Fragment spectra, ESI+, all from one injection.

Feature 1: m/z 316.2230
86.0984 290
117.0595 65
118.0642 72 C8H8N+
120.0818 106
130.0633 211
130.0852 54
132.0808 396 C9H10N+
142.0650 73 C10H8N+
144.0803 314 C10H10N+
146.0588 282
157.1337 146 C8H17N2O+
159.0917 999 C10H11N2+
160.0960 54
170.0598 192 C11H8NO+
188.0713 623
205.0966 50
268.1248 50
301.1548 72
-> Best ion formula, uncertain: C15H30N3O4+. This scan alone may not settle the call. Retention time: 3.1 min.

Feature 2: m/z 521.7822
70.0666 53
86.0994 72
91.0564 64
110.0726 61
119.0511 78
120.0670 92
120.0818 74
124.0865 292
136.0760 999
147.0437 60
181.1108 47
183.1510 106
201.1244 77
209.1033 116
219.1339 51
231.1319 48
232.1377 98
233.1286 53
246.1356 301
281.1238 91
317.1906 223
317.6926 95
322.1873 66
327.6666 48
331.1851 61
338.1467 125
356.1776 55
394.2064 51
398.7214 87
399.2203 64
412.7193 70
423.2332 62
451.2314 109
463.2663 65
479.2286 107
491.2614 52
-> Small ions: 136.0760 C8H10NO+, 124.0865 C6H10N3+. Possible markers: 136.0760 (tyrosine immonium). Retention time: 3.2 min.

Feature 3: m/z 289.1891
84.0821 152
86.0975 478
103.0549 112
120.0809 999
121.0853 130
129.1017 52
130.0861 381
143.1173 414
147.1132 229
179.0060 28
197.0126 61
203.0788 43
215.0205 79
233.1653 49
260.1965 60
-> Small ions: 120.0809 C8H10N+. Possible markers: 120.0809 (phenylalanine immonium). Retention time: 3.2 min.

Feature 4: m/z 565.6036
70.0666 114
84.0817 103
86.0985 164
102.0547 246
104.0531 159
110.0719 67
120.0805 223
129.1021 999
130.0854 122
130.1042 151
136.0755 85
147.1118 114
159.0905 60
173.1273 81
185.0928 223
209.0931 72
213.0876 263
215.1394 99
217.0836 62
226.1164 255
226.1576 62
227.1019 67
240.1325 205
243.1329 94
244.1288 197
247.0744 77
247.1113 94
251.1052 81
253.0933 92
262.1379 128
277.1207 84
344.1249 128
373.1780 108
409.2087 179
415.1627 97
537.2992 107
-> Small ions: 120.0805 C8H10N+, 102.0547 C4H8NO2+. Possible markers: 120.0805 (phenylalanine immonium). Retention time: 3.3 min.

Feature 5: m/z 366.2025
86.0977 57
103.0544 36
120.0815 999 C8H10N+
121.0834 103
132.1082 38
144.0787 173
162.0913 241 C10H12NO+
207.1123 707 C11H15N2O2+
208.1117 85 C15H14N+
220.1346 29
235.1076 32
279.1663 35
-> Likely formula C18H27N3O5 ([M+H]+, ion C18H28N3O5+). Likely class: Polypeptides. Retention time: 3.3 min.
Candidates for C18H27N3O5 [M+H]+, with the chance of each: Ser-Phe-Leu, CC(C)CC(NC(=O)C(Cc1ccccc1)NC(=O)C(N)CO)C(=O)O: 0.23; Ser-Phe-Ile, CCC(C)C(NC(=O)C(Cc1ccccc1)NC(=O)C(N)CO)C(=O)O: 0.15; something else: 0.62

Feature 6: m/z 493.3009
72.0838 103
84.0457 47
86.0979 216
110.0713 216 C5H8N3+
111.0745 48
120.0813 297 C8H10N+
129.1028 92 C6H13N2O+
130.0656 93 C9H8N+
136.0760 999 C8H10NO+
137.0785 108
155.1146 58
159.0913 54 C10H11N2+
173.1279 117 C8H17N2O2+
175.0679 57
177.1015 96 C10H13N2O+
178.1352 59
181.1040 57
187.1432 49 C9H19N2O2+
195.0879 91 C8H11N4O2+
201.1242 89 C9H17N2O3+
205.0952 46
215.1382 60 C10H19N2O3+
217.1553 168 C10H21N2O3+
218.1565 68
229.1203 65
235.1434 212 C13H19N2O2+
236.1468 45
249.1604 484 C14H21N2O2+
250.1631 129
251.1669 46
253.0909 125
263.1356 136 C9H19N4O5+
277.1539 297 C15H21N2O3+
278.1577 104
279.1655 52 C10H23N4O5+
302.1486 69 C16H20N3O3+
-> Best ion formula, uncertain: C25H41N4O6+. Another ion of the same compound would help confirm this. Retention time: 3.3 min.

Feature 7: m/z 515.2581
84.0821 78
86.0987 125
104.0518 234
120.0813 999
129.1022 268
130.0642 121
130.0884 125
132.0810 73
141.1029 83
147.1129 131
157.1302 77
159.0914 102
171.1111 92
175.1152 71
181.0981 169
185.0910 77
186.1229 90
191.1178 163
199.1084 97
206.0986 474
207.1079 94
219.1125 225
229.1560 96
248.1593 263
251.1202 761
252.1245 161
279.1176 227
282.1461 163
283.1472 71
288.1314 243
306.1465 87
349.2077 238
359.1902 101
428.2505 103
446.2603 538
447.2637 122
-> Small ions: 159.0914 C10H11N2+, 147.1129 C6H15N2O2+, 141.1029 C7H13N2O+, 132.0810 C9H10N+, 129.1022 C6H13N2O+, 120.0813 C8H10N+. Possible markers: 120.0813 (phenylalanine immonium). Retention time: 3.3 min.

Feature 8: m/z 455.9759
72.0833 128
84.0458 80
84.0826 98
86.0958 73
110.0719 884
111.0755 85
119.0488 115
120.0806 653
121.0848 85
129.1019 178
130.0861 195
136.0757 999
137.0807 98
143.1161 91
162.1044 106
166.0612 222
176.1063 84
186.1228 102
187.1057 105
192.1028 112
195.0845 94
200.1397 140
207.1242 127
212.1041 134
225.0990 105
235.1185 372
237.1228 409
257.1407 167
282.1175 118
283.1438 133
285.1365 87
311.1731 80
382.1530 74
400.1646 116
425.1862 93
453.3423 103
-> Small ions: 136.0757 C8H10NO+, 120.0806 C8H10N+, 86.0958 C5H12N+. Possible markers: 136.0757 (tyrosine immonium), 120.0806 (phenylalanine immonium). Retention time: 3.4 min.

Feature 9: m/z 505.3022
70.0669 77
86.0977 73
120.0806 16
136.0757 378 C8H10NO+
137.0782 40
159.0917 19
183.1493 41 C10H19N2O+
226.1179 14
229.1545 999 C11H21N2O3+
230.1577 156
231.1605 14
249.1591 125 C14H21N2O2+
250.1632 20
277.1542 21
392.2163 25
-> Tentatively CCC(C)C(NC(=O)C1CCCN1C(=O)C(NC(=O)C(N)Cc1ccc(O)cc1)C(C)CC)C(=O)O or a related isomer (C26H40N4O6, [M+H]+). Retention time: 3.4 min.

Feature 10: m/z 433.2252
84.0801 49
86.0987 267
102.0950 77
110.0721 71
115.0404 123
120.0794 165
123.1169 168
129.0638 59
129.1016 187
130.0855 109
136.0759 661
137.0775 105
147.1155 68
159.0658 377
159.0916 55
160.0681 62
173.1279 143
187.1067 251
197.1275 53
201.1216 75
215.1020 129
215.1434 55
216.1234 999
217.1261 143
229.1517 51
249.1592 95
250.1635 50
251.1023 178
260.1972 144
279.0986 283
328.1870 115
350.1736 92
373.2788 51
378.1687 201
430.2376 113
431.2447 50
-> Small ions: 159.0916 C10H11N2+, 136.0759 C8H10NO+, 123.1169 C9H15+. Possible markers: 136.0759 (tyrosine immonium). Retention time: 3.4 min.

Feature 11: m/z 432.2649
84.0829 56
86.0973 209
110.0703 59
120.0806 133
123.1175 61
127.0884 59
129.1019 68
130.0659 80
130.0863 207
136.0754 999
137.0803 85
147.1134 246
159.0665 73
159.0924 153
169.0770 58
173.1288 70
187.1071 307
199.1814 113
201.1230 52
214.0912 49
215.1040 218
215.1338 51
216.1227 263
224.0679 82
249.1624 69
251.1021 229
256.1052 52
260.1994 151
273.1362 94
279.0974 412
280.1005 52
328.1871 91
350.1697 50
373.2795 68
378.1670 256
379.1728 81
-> Small ions: 159.0665 C8H7N4+, 130.0863 C6H12NO2+, 130.0659 C9H8N+, 123.1175 C9H15+, 120.0806 C8H10N+. Retention time: 3.5 min.

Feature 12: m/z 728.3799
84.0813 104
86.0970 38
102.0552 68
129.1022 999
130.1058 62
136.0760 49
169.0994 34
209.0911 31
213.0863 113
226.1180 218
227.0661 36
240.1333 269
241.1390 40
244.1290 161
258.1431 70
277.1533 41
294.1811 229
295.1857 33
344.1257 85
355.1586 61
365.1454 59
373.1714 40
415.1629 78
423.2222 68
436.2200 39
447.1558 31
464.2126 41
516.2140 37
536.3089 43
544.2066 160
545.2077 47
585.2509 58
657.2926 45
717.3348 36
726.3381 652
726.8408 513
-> Small ions: 129.1022 C6H13N2O+, 102.0552 C4H8NO2+, 84.0813 C5H10N+. Retention time: 3.5 min.

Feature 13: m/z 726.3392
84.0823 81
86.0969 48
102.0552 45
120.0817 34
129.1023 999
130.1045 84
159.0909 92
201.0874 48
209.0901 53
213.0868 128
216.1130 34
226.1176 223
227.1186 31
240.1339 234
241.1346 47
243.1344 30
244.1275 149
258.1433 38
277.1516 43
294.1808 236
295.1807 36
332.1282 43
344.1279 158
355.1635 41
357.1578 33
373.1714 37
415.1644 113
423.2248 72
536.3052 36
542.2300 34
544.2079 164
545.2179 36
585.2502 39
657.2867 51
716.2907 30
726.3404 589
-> Small ions: 159.0909 C10H11N2+, 129.1023 C6H13N2O+. Retention time: 3.5 min.

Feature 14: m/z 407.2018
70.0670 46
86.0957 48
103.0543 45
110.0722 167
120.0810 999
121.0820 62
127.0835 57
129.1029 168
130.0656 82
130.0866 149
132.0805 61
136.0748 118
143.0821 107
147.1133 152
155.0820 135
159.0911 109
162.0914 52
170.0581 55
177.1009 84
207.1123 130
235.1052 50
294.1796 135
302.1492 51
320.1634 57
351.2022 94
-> Small ions: 159.0911 C10H11N2+, 132.0805 C9H10N+, 130.0866 C6H12NO2+, 130.0656 C9H8N+, 129.1029 C6H13N2O+, 120.0810 C8H10N+. Possible markers: 120.0810 (phenylalanine immonium). Retention time: 3.5 min.

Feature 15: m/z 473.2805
70.0671 72
86.0979 77
103.0575 44 C5H11S+
110.0717 36
120.0812 999 C8H10N+
121.0851 91
129.1032 31
136.0769 43
143.1179 394 C7H15N2O+
144.1226 44
157.0951 117
158.0933 90
159.0934 50
167.0818 61 C8H11N2O2+
171.1127 159 C8H15N2O2+
172.1152 45
173.1292 120 C8H17N2O2+
175.1179 176
185.0917 272 C8H13N2O3+
185.1636 36
201.1236 90 C9H17N2O3+
215.1139 119 C8H15N4O3+
217.1319 57
232.1424 139
252.1628 32
270.1813 47 C13H24N3O3+
280.1663 74 C14H22N3O3+
298.1788 121
314.1566 48 C19H24NOS+
314.1809 78
314.6930 196
315.1896 96 C19H27N2S+
331.2090 153
332.1617 54
444.2910 102
445.2879 31
-> Likely formula C22H40N4O5S ([M+H]+, ion C22H41N4O5S+). This scan alone may not settle the call. Retention time: 3.5 min.

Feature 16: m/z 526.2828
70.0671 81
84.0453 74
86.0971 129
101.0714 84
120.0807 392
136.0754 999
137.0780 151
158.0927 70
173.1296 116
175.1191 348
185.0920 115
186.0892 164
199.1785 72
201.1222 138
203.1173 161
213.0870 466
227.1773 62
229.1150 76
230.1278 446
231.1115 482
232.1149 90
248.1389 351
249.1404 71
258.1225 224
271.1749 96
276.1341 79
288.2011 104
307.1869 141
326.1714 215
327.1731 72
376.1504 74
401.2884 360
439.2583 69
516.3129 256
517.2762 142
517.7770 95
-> Small ions: 120.0807 C8H10N+, 101.0714 C4H9N2O+, 86.0971 C5H12N+. Possible markers: 120.0807 (phenylalanine immonium). Retention time: 3.6 min.

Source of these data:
Species: Mus musculus
Acquired on: impact
Run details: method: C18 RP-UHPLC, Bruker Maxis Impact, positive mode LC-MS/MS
